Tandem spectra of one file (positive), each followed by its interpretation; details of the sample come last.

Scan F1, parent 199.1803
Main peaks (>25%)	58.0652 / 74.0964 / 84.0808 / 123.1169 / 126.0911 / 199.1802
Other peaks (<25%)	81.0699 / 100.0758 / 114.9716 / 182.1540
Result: Likely N-(2,2,6,6-tetramethylpiperidin-4-yl)acetamide, CC(=O)NC1CC(C)(C)NC(C)(C)C1 (C11H22N2O, [M+H]+). Class: Piperidines. RT = 1.1 min.
Peak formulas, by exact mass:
- 199.1802: precursor
- 182.1540: C11H20NO+ (loss of NH3)
- 126.0911: C7H12NO+ (loss of C4H11N)
- 123.1169: C9H15+ (loss of C2H8N2O)
- 100.0758: C5H10NO+ (loss of C6H13N)
- 84.0808: C5H10N+ tetrahydropyridinium (piperidine type)
- 81.0699: C6H9+
- 74.0964: C4H12N+
- 58.0652: C3H8N+
Structure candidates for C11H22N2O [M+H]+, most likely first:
- N-(2,2,6,6-tetramethylpiperidin-4-yl)acetamide, CC(=O)NC1CC(C)(C)NC(C)(C)C1, p=0.73
- something else, p=0.27

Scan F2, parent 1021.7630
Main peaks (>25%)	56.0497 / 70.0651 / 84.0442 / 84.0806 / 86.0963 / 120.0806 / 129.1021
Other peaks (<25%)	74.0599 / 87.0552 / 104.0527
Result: Fragments with one fitting formula: 129.1021 C6H13N2O+, 120.0806 C8H10N+, 87.0552 C3H7N2O+, 86.0963 C5H12N+, 84.0806 C5H10N+, 84.0442 C4H6NO+, 74.0599 C3H8NO+, 70.0651 C4H8N+, 56.0497 C3H6N+. Often a marker: 120.0806 (phenylalanine immonium), 86.0963 (leucine or isoleucine immonium), 84.0806 (lysine or pipecolate immonium); isomers are possible. No confident formula. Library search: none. RT = 4.6 min

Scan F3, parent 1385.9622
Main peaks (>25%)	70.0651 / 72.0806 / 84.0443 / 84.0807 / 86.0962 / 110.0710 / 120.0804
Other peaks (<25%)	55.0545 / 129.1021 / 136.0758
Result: Fragments with one fitting formula: 136.0758 C8H10NO+, 129.1021 C6H13N2O+, 120.0804 C8H10N+, 110.0710 C5H8N3+, 86.0962 C5H12N+, 84.0807 C5H10N+, 84.0443 C4H6NO+, 72.0806 C4H10N+, 70.0651 C4H8N+, 55.0545 C4H7+. Often a marker: 136.0758 (tyrosine immonium), 120.0804 (phenylalanine immonium), 110.0710 (histidine immonium); isomers are possible. No confident formula. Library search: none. RT = 4.9 min

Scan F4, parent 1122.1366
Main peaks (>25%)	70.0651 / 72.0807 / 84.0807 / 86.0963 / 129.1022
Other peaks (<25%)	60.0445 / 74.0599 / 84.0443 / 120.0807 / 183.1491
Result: Fragments with one fitting formula: 129.1022 C6H13N2O+, 120.0807 C8H10N+, 86.0963 C5H12N+, 84.0807 C5H10N+, 84.0443 C4H6NO+, 74.0599 C3H8NO+, 72.0807 C4H10N+, 70.0651 C4H8N+, 60.0445 C2H6NO+. Often a marker: 120.0807 (phenylalanine immonium), 86.0963 (leucine or isoleucine immonium), 84.0807 (lysine or pipecolate immonium); isomers are possible. No confident formula. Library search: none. RT = 4.9 min

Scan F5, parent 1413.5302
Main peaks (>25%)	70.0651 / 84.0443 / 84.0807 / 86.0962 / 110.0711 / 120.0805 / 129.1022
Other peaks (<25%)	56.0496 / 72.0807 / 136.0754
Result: Fragments with one fitting formula: 136.0754 C8H10NO+, 129.1022 C6H13N2O+, 120.0805 C8H10N+, 110.0711 C5H8N3+, 86.0962 C5H12N+, 84.0807 C5H10N+, 84.0443 C4H6NO+, 72.0807 C4H10N+, 70.0651 C4H8N+, 56.0496 C3H6N+. Often a marker: 136.0754 (tyrosine immonium), 120.0805 (phenylalanine immonium), 110.0711 (histidine immonium); isomers are possible. No confident formula. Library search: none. RT = 4.9 min

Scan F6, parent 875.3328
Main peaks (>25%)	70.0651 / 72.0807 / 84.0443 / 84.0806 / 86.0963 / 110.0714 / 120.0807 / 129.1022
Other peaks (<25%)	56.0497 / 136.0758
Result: Fragments with one fitting formula: 136.0758 C8H10NO+, 129.1022 C6H13N2O+, 120.0807 C8H10N+, 110.0714 C5H8N3+, 86.0963 C5H12N+, 84.0806 C5H10N+, 84.0443 C4H6NO+, 72.0807 C4H10N+, 70.0651 C4H8N+, 56.0497 C3H6N+. Often a marker: 136.0758 (tyrosine immonium), 120.0807 (phenylalanine immonium), 110.0714 (histidine immonium); isomers are possible. No confident formula. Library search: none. RT = 4.9 min

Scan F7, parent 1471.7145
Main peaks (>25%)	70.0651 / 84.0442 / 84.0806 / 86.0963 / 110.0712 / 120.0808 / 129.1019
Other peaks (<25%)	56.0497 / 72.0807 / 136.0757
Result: Fragments with one fitting formula: 136.0757 C8H10NO+, 129.1019 C6H13N2O+, 120.0808 C8H10N+, 110.0712 C5H8N3+, 86.0963 C5H12N+, 84.0806 C5H10N+, 84.0442 C4H6NO+, 72.0807 C4H10N+, 70.0651 C4H8N+, 56.0497 C3H6N+. Often a marker: 136.0757 (tyrosine immonium), 120.0808 (phenylalanine immonium), 110.0712 (histidine immonium); isomers are possible. No confident formula. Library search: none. RT = 4.9 min

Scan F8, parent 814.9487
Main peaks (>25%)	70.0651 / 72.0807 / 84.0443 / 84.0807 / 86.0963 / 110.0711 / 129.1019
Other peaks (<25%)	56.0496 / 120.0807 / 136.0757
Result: Fragments with one fitting formula: 136.0757 C8H10NO+, 129.1019 C6H13N2O+, 120.0807 C8H10N+, 110.0711 C5H8N3+, 86.0963 C5H12N+, 84.0807 C5H10N+, 84.0443 C4H6NO+, 72.0807 C4H10N+, 70.0651 C4H8N+, 56.0496 C3H6N+. Often a marker: 136.0757 (tyrosine immonium), 120.0807 (phenylalanine immonium), 110.0711 (histidine immonium); isomers are possible. No confident formula. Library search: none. RT = 4.9 min

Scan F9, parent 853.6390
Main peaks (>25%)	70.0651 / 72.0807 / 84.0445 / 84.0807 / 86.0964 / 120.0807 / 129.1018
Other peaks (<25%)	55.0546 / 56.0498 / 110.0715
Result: Fragments with one fitting formula: 129.1018 C6H13N2O+, 120.0807 C8H10N+, 110.0715 C5H8N3+, 86.0964 C5H12N+, 84.0807 C5H10N+, 84.0445 C4H6NO+, 72.0807 C4H10N+, 70.0651 C4H8N+, 56.0498 C3H6N+, 55.0546 C4H7+. Often a marker: 120.0807 (phenylalanine immonium), 110.0715 (histidine immonium), 86.0964 (leucine or isoleucine immonium); isomers are possible. No confident formula. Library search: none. RT = 5.0 min

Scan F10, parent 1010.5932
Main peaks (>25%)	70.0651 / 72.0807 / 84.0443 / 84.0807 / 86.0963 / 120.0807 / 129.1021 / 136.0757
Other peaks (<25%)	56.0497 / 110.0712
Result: Fragments with one fitting formula: 136.0757 C8H10NO+, 129.1021 C6H13N2O+, 120.0807 C8H10N+, 110.0712 C5H8N3+, 86.0963 C5H12N+, 84.0807 C5H10N+, 84.0443 C4H6NO+, 72.0807 C4H10N+, 70.0651 C4H8N+, 56.0497 C3H6N+. Often a marker: 136.0757 (tyrosine immonium), 120.0807 (phenylalanine immonium), 110.0712 (histidine immonium); isomers are possible. No confident formula. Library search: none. RT = 5.0 min

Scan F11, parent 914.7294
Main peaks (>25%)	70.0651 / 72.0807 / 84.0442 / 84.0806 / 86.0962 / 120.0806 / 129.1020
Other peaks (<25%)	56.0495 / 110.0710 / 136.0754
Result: Fragments with one fitting formula: 136.0754 C8H10NO+, 129.1020 C6H13N2O+, 120.0806 C8H10N+, 110.0710 C5H8N3+, 86.0962 C5H12N+, 84.0806 C5H10N+, 84.0442 C4H6NO+, 72.0807 C4H10N+, 70.0651 C4H8N+, 56.0495 C3H6N+. Often a marker: 136.0754 (tyrosine immonium), 120.0806 (phenylalanine immonium), 110.0710 (histidine immonium); isomers are possible. No confident formula. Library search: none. RT = 5.1 min

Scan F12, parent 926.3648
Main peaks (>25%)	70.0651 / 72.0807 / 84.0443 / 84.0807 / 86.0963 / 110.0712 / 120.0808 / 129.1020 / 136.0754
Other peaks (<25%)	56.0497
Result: Fragments with one fitting formula: 136.0754 C8H10NO+, 129.1020 C6H13N2O+, 120.0808 C8H10N+, 110.0712 C5H8N3+, 86.0963 C5H12N+, 84.0807 C5H10N+, 84.0443 C4H6NO+, 72.0807 C4H10N+, 70.0651 C4H8N+, 56.0497 C3H6N+. Often a marker: 136.0754 (tyrosine immonium), 120.0808 (phenylalanine immonium), 110.0712 (histidine immonium); isomers are possible. No confident formula. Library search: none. RT = 5.1 min

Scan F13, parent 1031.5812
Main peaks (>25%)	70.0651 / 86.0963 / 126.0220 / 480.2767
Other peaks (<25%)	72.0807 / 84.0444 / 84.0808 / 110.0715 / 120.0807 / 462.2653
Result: Fragments with one fitting formula: 120.0807 C8H10N+, 110.0715 C5H8N3+, 86.0963 C5H12N+, 84.0808 C5H10N+, 84.0444 C4H6NO+, 72.0807 C4H10N+, 70.0651 C4H8N+. Often a marker: 86.0963 (leucine or isoleucine immonium), 84.0808 (lysine or pipecolate immonium), 70.0651 (proline immonium); isomers are possible. No confident formula. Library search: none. RT = 5.2 min

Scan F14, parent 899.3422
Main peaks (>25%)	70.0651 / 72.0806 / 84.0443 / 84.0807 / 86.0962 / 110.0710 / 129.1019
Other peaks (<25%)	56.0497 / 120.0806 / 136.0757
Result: Fragments with one fitting formula: 136.0757 C8H10NO+, 129.1019 C6H13N2O+, 120.0806 C8H10N+, 110.0710 C5H8N3+, 86.0962 C5H12N+, 84.0807 C5H10N+, 84.0443 C4H6NO+, 72.0806 C4H10N+, 70.0651 C4H8N+, 56.0497 C3H6N+. Often a marker: 136.0757 (tyrosine immonium), 120.0806 (phenylalanine immonium), 110.0710 (histidine immonium); isomers are possible. No confident formula. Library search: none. RT = 5.2 min

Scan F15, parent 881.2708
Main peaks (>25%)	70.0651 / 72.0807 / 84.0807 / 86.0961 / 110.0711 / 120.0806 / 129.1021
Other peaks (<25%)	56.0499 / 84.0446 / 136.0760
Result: Fragments with one fitting formula: 136.0760 C8H10NO+, 129.1021 C6H13N2O+, 120.0806 C8H10N+, 110.0711 C5H8N3+, 86.0961 C5H12N+, 84.0807 C5H10N+, 84.0446 C4H6NO+, 72.0807 C4H10N+, 70.0651 C4H8N+, 56.0499 C3H6N+. Often a marker: 120.0806 (phenylalanine immonium), 110.0711 (histidine immonium), 86.0961 (leucine or isoleucine immonium); isomers are possible. No confident formula. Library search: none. RT = 5.2 min

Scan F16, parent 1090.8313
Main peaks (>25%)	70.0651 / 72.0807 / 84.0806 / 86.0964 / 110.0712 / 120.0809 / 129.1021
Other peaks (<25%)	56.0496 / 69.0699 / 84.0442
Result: Fragments with one fitting formula: 129.1021 C6H13N2O+, 120.0809 C8H10N+, 110.0712 C5H8N3+, 86.0964 C5H12N+, 84.0806 C5H10N+, 84.0442 C4H6NO+, 72.0807 C4H10N+, 70.0651 C4H8N+, 69.0699 C5H9+, 56.0496 C3H6N+. Often a marker: 120.0809 (phenylalanine immonium), 110.0712 (histidine immonium), 86.0964 (leucine or isoleucine immonium); isomers are possible. No confident formula. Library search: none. RT = 5.2 min

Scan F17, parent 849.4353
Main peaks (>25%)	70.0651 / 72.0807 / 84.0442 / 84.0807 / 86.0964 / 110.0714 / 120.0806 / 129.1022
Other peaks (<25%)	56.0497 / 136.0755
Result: Fragments with one fitting formula: 136.0755 C8H10NO+, 129.1022 C6H13N2O+, 120.0806 C8H10N+, 110.0714 C5H8N3+, 86.0964 C5H12N+, 84.0807 C5H10N+, 84.0442 C4H6NO+, 72.0807 C4H10N+, 70.0651 C4H8N+, 56.0497 C3H6N+. Often a marker: 120.0806 (phenylalanine immonium), 110.0714 (histidine immonium), 86.0964 (leucine or isoleucine immonium); isomers are possible. No confident formula. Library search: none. RT = 5.3 min

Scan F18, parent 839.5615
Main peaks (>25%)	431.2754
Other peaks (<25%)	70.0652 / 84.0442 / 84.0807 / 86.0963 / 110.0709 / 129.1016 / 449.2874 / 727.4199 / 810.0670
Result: Fragments with one fitting formula: 110.0709 C5H8N3+, 86.0963 C5H12N+, 84.0807 C5H10N+, 84.0442 C4H6NO+, 70.0652 C4H8N+. Often a marker: 84.0807 (lysine or pipecolate immonium); isomers are possible. No confident formula. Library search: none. RT = 5.9 min

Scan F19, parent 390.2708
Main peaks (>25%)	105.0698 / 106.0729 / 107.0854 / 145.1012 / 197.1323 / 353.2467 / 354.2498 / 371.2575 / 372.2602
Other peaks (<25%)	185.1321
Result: The ion is C24H37O4+. Class: Steroids and steroid derivatives. What was isolated is the M+1 isotope of that ion. RT = 6.0 min

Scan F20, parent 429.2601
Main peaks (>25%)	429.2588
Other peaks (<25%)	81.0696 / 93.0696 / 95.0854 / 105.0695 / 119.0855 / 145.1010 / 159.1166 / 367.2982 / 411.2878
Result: Ion C24H38NaO5+, likely [M+Na]+ of C24H38O5; structure open. RT = 6.0 min.
Peak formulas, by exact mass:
- 429.2588: precursor
- 159.1166: C12H15+
- 145.1010: C11H13+
- 119.0855: C9H11+
- 105.0695: C8H9+
- 95.0854: C7H11+
- 93.0696: C7H9+
- 81.0696: C6H9+
Structure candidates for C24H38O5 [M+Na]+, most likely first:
- 3-alpha-7-beta-12-keto, CC(CCC(=O)O)C1CCC2C3C(O)CC4CC(O)CCC4(C)C3CC(=O)C12C, p=0.14
- something else, p=0.86

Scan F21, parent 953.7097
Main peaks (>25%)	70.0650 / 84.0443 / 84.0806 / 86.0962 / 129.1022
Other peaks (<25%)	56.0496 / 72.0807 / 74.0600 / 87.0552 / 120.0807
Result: Fragments with one fitting formula: 129.1022 C6H13N2O+, 120.0807 C8H10N+, 87.0552 C3H7N2O+, 86.0962 C5H12N+, 84.0806 C5H10N+, 84.0443 C4H6NO+, 74.0600 C3H8NO+, 72.0807 C4H10N+, 70.0650 C4H8N+, 56.0496 C3H6N+. Often a marker: 120.0807 (phenylalanine immonium), 86.0962 (leucine or isoleucine immonium), 84.0806 (lysine or pipecolate immonium); isomers are possible. No confident formula. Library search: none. RT = 6.7 min

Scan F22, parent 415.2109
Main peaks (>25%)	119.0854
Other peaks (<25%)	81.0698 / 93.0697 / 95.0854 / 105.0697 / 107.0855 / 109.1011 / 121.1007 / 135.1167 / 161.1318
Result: Best ion formula, uncertain: C24H31O6+. This scan alone may not settle the call. RT = 6.8 min.
Peak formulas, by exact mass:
- 161.1318: C12H17+
- 135.1167: C10H15+
- 121.1007: C9H13+
- 119.0854: C9H11+
- 109.1011: C8H13+
- 107.0855: C8H11+
- 105.0697: C8H9+
- 95.0854: C7H11+
- 93.0697: C7H9+
- 81.0698: C6H9+

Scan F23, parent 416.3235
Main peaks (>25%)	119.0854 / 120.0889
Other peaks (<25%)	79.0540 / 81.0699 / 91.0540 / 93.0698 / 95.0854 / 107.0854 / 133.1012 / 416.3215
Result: Best ion formula, uncertain: C27H43O3+. What was isolated is the M+1 isotope of that ion. RT = 6.8 min

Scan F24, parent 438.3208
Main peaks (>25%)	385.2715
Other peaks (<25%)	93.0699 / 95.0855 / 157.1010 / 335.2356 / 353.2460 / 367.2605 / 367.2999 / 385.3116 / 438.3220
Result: Ion C25H44NO5+, likely [M+NH4]+ of C25H40O5; structure open. RT = 6.9 min

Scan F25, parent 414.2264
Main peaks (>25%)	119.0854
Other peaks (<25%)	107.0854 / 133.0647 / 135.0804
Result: Best ion formula, uncertain: C24H32NO5+. RT = 7.5 min.
Peak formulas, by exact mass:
- 135.0804: C9H11O+
- 133.0647: C9H9O+
- 119.0854: C9H11+
- 107.0854: C8H11+

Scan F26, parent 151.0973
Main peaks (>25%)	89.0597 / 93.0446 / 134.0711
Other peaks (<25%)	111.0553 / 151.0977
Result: Best ion formula, uncertain: C7H11N4+. RT = 9.4 min.
Peak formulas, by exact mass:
- 151.0977: precursor
- 134.0711: C7H8N3+ (loss of NH3)
- 93.0446: C5H5N2+ (loss of C2H6N2)

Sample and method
Sample origin: Mus musculus
Instrument: Q Exactive
Extract: 70% methanol
Material: gallbladder
Title: BAAT knockout mouse metabolome
